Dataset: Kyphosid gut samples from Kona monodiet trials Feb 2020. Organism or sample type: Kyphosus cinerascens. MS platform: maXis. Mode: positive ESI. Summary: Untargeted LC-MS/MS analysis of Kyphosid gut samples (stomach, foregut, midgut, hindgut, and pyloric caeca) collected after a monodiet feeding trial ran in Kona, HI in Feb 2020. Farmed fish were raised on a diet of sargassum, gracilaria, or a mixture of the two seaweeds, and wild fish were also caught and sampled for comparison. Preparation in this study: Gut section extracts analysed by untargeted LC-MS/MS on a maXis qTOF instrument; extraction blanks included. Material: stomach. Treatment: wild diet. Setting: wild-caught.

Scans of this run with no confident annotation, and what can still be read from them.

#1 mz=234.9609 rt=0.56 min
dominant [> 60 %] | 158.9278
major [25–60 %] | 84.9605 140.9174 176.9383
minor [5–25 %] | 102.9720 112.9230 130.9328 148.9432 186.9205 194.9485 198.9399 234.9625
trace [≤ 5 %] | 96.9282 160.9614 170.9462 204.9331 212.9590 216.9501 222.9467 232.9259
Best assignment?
Reads as inorganic or metal-containing ion. Estimated probability 0.80.

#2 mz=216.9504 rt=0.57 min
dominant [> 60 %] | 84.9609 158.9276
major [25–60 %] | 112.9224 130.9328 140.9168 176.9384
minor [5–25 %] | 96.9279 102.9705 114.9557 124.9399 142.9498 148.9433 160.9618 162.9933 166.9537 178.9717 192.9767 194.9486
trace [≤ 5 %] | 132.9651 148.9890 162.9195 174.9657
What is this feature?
Reads as inorganic or metal-containing ion. Estimated probability 0.80.

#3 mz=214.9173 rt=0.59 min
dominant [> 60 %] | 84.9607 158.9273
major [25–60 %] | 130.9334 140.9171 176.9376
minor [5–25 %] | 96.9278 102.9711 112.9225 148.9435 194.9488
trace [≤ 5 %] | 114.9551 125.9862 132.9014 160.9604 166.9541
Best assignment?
Reads as inorganic or metal-containing ion. Estimated probability 0.80.

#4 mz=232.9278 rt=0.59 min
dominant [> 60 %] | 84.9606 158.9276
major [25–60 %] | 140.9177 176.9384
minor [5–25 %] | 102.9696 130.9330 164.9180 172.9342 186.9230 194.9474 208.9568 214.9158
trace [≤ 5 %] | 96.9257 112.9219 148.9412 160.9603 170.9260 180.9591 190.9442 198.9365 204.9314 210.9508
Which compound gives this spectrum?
Reads as inorganic or metal-containing ion. Estimated probability 0.80.

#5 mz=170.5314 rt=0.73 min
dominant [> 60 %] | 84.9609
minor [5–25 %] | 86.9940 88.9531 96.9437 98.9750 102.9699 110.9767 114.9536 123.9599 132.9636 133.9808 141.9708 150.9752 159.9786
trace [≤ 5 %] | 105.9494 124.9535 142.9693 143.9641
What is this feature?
Reads as inorganic or metal-containing ion. Estimated probability 0.65.

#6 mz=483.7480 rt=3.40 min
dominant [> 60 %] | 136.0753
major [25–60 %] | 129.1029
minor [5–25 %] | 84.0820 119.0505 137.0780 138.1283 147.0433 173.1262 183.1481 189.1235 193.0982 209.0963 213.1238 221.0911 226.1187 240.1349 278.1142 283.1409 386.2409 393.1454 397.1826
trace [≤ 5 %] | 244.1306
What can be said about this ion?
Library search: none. No formula scored well. Low-mass fragments fit 138.1283 C9H16N+, 129.1029 C6H13N2O+.

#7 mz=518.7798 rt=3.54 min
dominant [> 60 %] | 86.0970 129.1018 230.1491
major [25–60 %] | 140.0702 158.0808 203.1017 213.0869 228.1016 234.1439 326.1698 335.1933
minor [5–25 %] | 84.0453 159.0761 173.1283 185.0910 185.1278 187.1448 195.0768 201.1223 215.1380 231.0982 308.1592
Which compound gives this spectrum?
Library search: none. No formula scored well. Low-mass fragments fit 173.1283 C8H17N2O2+, 86.0970 C5H12N+.

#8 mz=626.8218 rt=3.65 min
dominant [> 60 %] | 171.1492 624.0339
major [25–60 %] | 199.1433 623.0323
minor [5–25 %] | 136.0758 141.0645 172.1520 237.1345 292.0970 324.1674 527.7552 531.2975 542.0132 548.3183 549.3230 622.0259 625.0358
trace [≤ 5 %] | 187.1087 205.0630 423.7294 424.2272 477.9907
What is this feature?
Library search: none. No formula scored well. Low-mass fragments fit 171.1492 C9H19N2O+, 136.0758 C8H10NO+.
